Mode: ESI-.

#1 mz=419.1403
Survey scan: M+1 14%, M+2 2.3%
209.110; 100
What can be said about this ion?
Ion formula C14H27O14-; adduct and structure open. This ion alone may not settle the call. Much of the strong signal is not assigned to this ion. Retention 13.9 min. Collision energy 35.

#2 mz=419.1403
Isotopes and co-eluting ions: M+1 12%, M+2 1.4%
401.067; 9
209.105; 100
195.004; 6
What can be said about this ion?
Ion formula probably C14H27O14-. This ion alone may not settle the call. Much of the strong signal is not assigned to this ion. Retention 14.0 min. Collision energy 35.

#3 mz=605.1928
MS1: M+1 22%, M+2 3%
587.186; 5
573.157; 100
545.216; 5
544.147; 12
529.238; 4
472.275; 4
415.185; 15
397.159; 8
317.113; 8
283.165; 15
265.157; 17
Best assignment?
No confident match or formula. Retention 14.0 min. Collision energy 35.

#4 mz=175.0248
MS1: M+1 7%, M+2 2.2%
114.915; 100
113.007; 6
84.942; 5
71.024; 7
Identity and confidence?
Likely inorganic or metal-containing ion. Estimated probability 0.80. Retention 14.0 min. Collision energy 35.

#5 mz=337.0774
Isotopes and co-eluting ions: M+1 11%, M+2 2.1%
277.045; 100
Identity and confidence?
Ion formula C12H17O11-; adduct and structure open. This scan alone may not settle the call. Much of the strong signal is not assigned to this ion. Retention 14.1 min. Collision energy 35.

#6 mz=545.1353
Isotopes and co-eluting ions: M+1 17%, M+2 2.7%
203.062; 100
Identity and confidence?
Ranked ion formulas (unconfirmed): C30H26O8P- 0.37. Retention 14.3 min. Collision energy 35.

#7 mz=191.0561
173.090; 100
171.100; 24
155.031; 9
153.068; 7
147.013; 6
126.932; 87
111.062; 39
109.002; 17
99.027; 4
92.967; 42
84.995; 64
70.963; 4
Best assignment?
Ion formula probably C7H11O6-. This scan alone may not settle the call. Much of the strong signal is not assigned to this ion. The spectrum may be mixed. Retention 14.3 min. Collision energy 35.

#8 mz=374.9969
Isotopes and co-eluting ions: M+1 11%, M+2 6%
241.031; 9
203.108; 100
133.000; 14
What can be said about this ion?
Likely inorganic or metal-containing ion. This scan alone may not settle the call. Estimated probability 0.78. Retention 14.5 min. Collision energy 35.

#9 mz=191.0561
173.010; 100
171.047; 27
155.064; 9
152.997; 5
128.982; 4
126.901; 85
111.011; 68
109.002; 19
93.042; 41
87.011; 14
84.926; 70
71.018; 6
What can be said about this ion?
Ion formula probably C7H11O6-. This scan alone may not settle the call. Much of the strong signal is not assigned to this ion. The spectrum may be mixed. Retention 14.9 min. Collision energy 35.

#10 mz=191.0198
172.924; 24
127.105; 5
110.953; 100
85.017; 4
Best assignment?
Likely inorganic or metal-containing ion. Estimated probability 0.80. The spectrum may be mixed. Retention 15.2 min. Collision energy 35.

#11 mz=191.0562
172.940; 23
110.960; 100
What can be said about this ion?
Ion formula probably C7H11O6-. This scan alone may not settle the call. Much of the strong signal is not assigned to this ion. The spectrum may be mixed. Retention 15.4 min. Collision energy 35.

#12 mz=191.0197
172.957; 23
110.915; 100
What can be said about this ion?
Ion formula probably C6H7O7-. Much of the strong signal is not assigned to this ion. The spectrum may be mixed. Retention 15.6 min. Collision energy 35.

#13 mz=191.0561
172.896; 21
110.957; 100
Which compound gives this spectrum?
Ion formula probably C7H11O6-. Much of the strong signal is not assigned to this ion. The spectrum may be mixed. Retention 15.7 min. Collision energy 35.

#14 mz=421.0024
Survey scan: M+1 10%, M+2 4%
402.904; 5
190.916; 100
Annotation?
Likely inorganic or metal-containing ion. Estimated probability 0.65. Retention 15.7 min. Collision energy 35.

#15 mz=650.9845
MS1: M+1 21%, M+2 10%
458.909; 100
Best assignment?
Likely inorganic or metal-containing ion. Estimated probability 0.65. Retention 15.9 min. Collision energy 35.

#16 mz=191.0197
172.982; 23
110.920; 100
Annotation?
Likely inorganic or metal-containing ion. Estimated probability 0.80. The spectrum may be mixed. Retention 16.0 min. Collision energy 35.

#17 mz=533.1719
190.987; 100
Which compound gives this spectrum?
Ranked ion formulas (unconfirmed): C23H35O10P2- 0.42. The spectrum may be mixed. Retention 16.2 min. Collision energy 35.

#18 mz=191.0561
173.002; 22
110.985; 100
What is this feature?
Ion formula probably C7H11O6-. Much of the strong signal is not assigned to this ion. The spectrum may be mixed. Retention 16.3 min. Collision energy 35.

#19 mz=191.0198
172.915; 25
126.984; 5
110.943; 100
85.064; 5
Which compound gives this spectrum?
Ion formula C6H7O7-; adduct and structure open. This scan alone may not settle the call. Much of the strong signal is not assigned to this ion. The spectrum may be mixed. Retention 16.5 min. Collision energy 35.

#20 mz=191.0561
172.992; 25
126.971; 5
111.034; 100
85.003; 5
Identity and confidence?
Ion formula probably C7H11O6-. Much of the strong signal is not assigned to this ion. The spectrum may be mixed. Retention 16.7 min. Collision energy 35.

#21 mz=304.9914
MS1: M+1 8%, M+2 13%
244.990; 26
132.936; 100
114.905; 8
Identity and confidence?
Likely inorganic or metal-containing ion. This scan alone may not settle the call. Estimated probability 0.78. Retention 16.7 min. Collision energy 35.

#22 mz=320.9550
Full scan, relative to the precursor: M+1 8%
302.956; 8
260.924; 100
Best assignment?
Likely inorganic or metal-containing ion. Estimated probability 0.65. Retention 16.8 min. Collision energy 35.

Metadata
Listed for the study as a whole: Petroselinum crispum, blank sample
Instrument: LTQ-FT (Thermo Fisher Scientific)
Sample: tissue: shoot; cultivar: Paramount; organism: Petroselinum crispum; treatment: greenhouse grown, 34S labeled
Study: LC-MS analysis of parsley
